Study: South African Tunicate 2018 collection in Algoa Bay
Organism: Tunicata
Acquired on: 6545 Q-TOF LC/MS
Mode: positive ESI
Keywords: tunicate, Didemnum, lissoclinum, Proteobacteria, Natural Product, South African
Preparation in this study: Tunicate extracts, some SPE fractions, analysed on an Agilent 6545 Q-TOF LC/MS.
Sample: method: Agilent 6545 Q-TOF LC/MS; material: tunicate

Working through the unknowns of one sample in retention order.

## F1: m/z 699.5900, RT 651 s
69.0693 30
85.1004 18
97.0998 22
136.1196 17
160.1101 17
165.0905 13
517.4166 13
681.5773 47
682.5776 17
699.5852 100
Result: Losses from the precursor: H2O to 681.5773. Small ions: 85.1004 C6H13+, 69.0693 C5H9+.

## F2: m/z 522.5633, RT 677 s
57.0702 1 C4H9+
67.0536 1 C5H7+
71.0863 1 C5H11+
133.0641 1
270.2779 2 C17H36NO+
284.2931 1 C18H38NO+
522.5609 100 C35H72NO+ precursor
Result: Ion formula probably C35H72NO+. A better scan would help confirm this.
Structure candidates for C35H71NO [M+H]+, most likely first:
- N-octadecylheptadecanamide, CCCCCCCCCCCCCCCCCCNC(=O)CCCCCCCCCCCCCCCC 13%
- N-heptadecyloctadecanamide, CCCCCCCCCCCCCCCCCNC(=O)CCCCCCCCCCCCCCCCC 4%
- none of these 83%

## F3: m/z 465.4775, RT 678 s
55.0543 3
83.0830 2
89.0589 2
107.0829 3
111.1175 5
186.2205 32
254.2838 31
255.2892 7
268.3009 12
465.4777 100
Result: Small ions: 89.0589 C4H9O2+, 55.0543 C4H7+.

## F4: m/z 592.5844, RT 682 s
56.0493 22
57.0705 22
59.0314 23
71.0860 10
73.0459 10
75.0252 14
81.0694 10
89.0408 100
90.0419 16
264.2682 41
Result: Small ions: 81.0694 C6H9+, 71.0860 C5H11+, 57.0705 C4H9+, 56.0493 C3H6N+.

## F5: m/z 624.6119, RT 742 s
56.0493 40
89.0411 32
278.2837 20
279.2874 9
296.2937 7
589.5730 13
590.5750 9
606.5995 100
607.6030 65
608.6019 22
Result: Losses from the precursor: H2O to 606.5995, H2O + NH3 to 589.5730. Small ions: 56.0493 C3H6N+.

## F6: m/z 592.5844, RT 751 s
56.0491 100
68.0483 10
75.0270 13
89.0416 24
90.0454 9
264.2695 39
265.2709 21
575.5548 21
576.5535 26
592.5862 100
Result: Losses from the precursor: NH3 to 575.5548. Small ions: 56.0491 C3H6N+.

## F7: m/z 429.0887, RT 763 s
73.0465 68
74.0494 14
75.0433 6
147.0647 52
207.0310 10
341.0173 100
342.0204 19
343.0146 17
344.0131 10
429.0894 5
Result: Reads as siloxane background ion.

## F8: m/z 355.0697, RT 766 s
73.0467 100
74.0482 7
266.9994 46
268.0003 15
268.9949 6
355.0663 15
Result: Reads as siloxane background ion.

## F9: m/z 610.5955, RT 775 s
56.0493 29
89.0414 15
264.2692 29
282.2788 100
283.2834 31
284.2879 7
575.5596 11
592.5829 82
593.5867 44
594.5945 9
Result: Losses from the precursor: H2O to 592.5829. Tentative formulas, best first: C42H76NO+ 0.78. The first would be C42H75NO as [M+H]+. If C42H76NO+: peaks explained: 592.5829 C42H74N+, 282.2788 C18H36NO+, 264.2692 C18H34N+, 56.0493 C3H6N+.

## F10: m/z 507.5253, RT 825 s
57.0698 3 C4H9+
71.0842 1
212.2319 1
214.2514 13 C14H32N+
215.2586 2
240.2663 2
268.3004 21 C18H38N+
269.3029 10
296.3295 2 C20H42N+
507.5240 100 C33H67N2O+ precursor
Result: Likely formula C33H66N2O ([M+H]+, ion C33H67N2O+). A better scan would help confirm this.
Structure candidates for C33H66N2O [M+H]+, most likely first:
- CCCCCCCCC=CCCCCCCCCNC(=O)NCCCCCCCCCCCCCC (in silico) 19%
- none of these 81%

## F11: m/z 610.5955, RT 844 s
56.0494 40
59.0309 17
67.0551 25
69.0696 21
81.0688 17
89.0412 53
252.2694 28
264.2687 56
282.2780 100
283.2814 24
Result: Small ions: 81.0688 C6H9+, 69.0696 C5H9+, 56.0494 C3H6N+.

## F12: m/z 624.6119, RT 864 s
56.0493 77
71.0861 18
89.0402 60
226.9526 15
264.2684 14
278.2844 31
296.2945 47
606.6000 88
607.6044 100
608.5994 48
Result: Losses from the precursor: H2O to 606.6000. Small ions: 71.0861 C5H11+, 56.0493 C3H6N+.

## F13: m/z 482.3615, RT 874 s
60.0813 46 C3H10N+
69.0433 8
86.0965 55 C5H12N+
88.0741 5
104.1064 100 C5H14NO+
124.9992 31 C2H6O4P+
166.0613 11 C5H13NO3P+
184.0706 23
185.0742 8
270.2792 13 C17H36NO+
Result: Likely formula C24H52NO6P ([M+H]+, ion C24H53NO6P+). Class: Glycerophospholipids.

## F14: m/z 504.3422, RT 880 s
71.0861 18 C5H11+
86.0964 29 C5H12N+
104.1067 100 C5H14NO+
122.0586 13
133.0847 19
232.1328 16
235.1119 13
445.2668 50 C21H43NaO6P+ (C3H9N lost)
446.2715 26
504.3391 38 C24H52NNaO6P+ precursor
Result: Tentatively the lipid LPC O-16:0 (C24H52NO6P, [M+Na]+).

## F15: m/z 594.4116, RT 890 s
70.0293 11
71.0874 12
88.0388 26
95.0832 11
97.1024 11
98.9847 18 H4O4P+
104.1053 17
106.0493 100
173.0205 20 C3H10O6P+
507.3820 13
Result: Ion formula probably C30H61NO8P+. Class: Glycerophospholipids.

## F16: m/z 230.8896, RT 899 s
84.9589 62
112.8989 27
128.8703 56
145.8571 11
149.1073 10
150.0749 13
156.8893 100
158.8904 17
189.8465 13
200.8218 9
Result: Reads as inorganic or metal-containing ion.
